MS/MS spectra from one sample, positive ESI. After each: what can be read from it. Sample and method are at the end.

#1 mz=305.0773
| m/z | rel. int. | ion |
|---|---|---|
| 127.045 | 100 |  |
| 126.037 | 29 | C6H8NS+ |
| 305.077 | 21 | precursor |
| 128.053 | 13 | C6H10NS+ |
Best ion formula, uncertain: C15H17N2OS2+. Elutes at 5.7 min.

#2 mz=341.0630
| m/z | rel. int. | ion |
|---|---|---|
| 146.027 | 100 | C5H8NO2S+ |
| 341.062 | 94 | precursor |
| 172.043 | 77 | C7H10NO2S+ |
| 178.032 | 63 | C9H8NOS+ |
| 128.053 | 40 | C6H10NS+ |
| 206.027 | 33 | C10H8NO2S+ |
| 300.316 | 14 |  |
| 188.037 | 11 | C7H10NO3S+ |
| 222.005 | 7 | C10H8NOS2+ |
| 100.021 | 7 | C4H6NS+ |
| 224.039 | 4 |  |
| 88.022 | 4 | C3H6NS+ |
| 190.033 | 4 | C10H8NOS+ |
| 196.042 | 4 |  |
| 82.065 | 4 |  |
| 329.078 | 4 |  |
| 323.051 | 3 |  |
Best ion formula, uncertain: C14H17N2O4S2+. Elutes at 5.8 min.

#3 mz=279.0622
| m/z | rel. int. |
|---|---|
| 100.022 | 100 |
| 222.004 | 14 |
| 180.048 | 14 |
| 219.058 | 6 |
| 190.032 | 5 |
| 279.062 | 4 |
Ranked ion formulas (unconfirmed): C13H15N2OS2+, score 0.90. If right, neutral C13H14N2OS2, [M+H]+. Assuming C13H15N2OS2+: peaks explained: 222.004 C10H8NOS2+, 219.058 C11H11N2OS+, 190.032 C10H8NOS+, 180.048 C9H10NOS+, 100.022 C4H6NS+. Elutes at 5.6 min.

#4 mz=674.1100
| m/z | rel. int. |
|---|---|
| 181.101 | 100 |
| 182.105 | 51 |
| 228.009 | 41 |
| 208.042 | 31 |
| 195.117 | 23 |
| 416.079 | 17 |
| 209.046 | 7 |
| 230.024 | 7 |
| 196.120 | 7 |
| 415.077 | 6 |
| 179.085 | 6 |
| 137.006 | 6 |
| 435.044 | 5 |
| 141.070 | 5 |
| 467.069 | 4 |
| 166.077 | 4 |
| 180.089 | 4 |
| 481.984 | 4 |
No annotation. Elutes at 5.4 min.

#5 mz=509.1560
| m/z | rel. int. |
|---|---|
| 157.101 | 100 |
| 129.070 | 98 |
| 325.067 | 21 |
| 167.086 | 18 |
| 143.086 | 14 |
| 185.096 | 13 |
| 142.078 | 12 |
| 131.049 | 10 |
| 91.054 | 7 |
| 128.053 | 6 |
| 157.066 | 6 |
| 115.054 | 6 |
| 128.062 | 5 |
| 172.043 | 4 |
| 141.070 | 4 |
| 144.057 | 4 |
By mass alone: 157.101 C12H13+, 143.086 C11H11+, 129.070 C10H9+, 115.054 C9H7+, 91.054 C7H7+. Elutes at 5.5 min.

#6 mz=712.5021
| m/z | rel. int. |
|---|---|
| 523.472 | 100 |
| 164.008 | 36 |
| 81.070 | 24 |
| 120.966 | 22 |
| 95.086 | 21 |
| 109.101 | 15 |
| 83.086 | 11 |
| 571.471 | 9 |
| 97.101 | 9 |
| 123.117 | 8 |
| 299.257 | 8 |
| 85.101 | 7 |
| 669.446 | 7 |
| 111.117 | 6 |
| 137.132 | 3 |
By mass alone: 123.117 C9H15+, 111.117 C8H15+, 109.101 C8H13+, 97.101 C7H13+, 95.086 C7H11+, 85.101 C6H13+, 83.086 C6H11+, 81.070 C6H9+. Elutes at 7.7 min.

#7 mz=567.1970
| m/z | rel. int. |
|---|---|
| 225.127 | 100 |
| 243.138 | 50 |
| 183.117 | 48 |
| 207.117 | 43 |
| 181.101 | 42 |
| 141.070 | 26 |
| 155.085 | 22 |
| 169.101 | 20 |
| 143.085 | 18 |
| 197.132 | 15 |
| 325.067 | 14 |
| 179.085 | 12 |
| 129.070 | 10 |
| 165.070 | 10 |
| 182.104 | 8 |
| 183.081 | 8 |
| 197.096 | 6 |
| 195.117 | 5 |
By mass alone: 169.101 C13H13+, 155.085 C12H11+, 143.085 C11H11+, 141.070 C11H9+, 129.070 C10H9+. Ranked ion formulas (unconfirmed): C29H31N2O10+, score 0.13. Elutes at 5.5 min.

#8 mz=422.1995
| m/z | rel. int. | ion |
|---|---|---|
| 208.043 | 100 | C10H10NO2S+ |
| 190.032 | 27 | C10H8NOS+ |
| 422.199 | 21 | precursor |
| 120.044 | 19 | C7H6NO+ |
| 226.053 | 17 | C10H12NO3S+ |
| 178.032 | 16 | C9H8NOS+ |
| 95.085 | 13 | C7H11+ |
| 81.070 | 7 | C6H9+ |
| 404.191 | 4 | C22H30NO4S+ |
| 137.132 | 4 | C10H17+ |
| 151.148 | 4 |  |
| 404.025 | 4 |  |
| 83.086 | 3 |  |
| 376.029 | 3 |  |
Best ion formula, uncertain: C22H32NO5S+. Elutes at 5.3 min.
Chance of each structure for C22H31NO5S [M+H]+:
Latrunculin, CC1=CC(=O)OC2CC(CCC(C)C=CC=CCC1)OC(O)(C1CSC(=O)N1)C2: 0.22
not listed: 0.78

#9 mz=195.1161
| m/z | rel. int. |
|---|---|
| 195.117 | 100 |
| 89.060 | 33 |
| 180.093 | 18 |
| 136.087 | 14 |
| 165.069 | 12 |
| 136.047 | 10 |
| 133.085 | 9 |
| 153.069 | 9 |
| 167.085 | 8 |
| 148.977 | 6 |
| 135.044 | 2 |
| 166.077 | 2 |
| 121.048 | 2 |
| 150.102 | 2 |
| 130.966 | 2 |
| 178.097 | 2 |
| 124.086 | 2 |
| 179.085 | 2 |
Best ion formula, uncertain: C15H15+. May be an in-source fragment. Elutes at 5.4 min.

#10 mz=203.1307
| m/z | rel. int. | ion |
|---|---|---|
| 203.130 | 100 | precursor |
| 186.103 | 15 | C11H12N3+ |
| 162.102 | 11 | C9H12N3+ |
| 121.076 | 4 | C7H9N2+ |
| 161.107 | 3 | C10H13N2+ |
| 163.087 | 3 |  |
| 163.110 | 2 | C9H13N3+• |
| 145.076 | 2 | C9H9N2+ |
| 135.092 | 2 | C8H11N2+ |
| 161.082 | 1 | C8H9N4+ |
| 148.087 | 1 | C8H10N3+ |
| 123.079 | 1 |  |
| 109.076 | 1 | C6H9N2+ |
| 162.064 | 1 |  |
| 107.061 | 1 | C6H7N2+ |
| 175.098 | 1 | C9H11N4+ |
| 176.118 | 1 | C10H14N3+ |
| 160.087 | 1 | C9H10N3+ |
Best ion formula, uncertain: C11H15N4+. Elutes at 7.7 min.

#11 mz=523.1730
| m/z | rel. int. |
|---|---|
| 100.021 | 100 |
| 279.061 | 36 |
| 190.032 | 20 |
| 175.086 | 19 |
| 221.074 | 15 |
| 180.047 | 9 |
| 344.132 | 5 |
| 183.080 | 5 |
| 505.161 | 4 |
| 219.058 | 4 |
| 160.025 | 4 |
Ranked ion formulas (unconfirmed): C24H31N2O9S+, score 0.14. Elutes at 5.4 min.

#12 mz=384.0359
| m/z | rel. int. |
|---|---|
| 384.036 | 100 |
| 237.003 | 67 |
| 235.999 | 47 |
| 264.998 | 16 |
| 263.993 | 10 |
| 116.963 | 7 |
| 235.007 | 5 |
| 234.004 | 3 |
Ranked ion formulas (unconfirmed): C13H15NNaO9S+, score 0.24. Elutes at 5.4 min.

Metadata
Organism or sample type: Pseudomonas
MS platform: Q Exactive
Fraction: 4
Study: Fractions Pseudomonas
MassIVE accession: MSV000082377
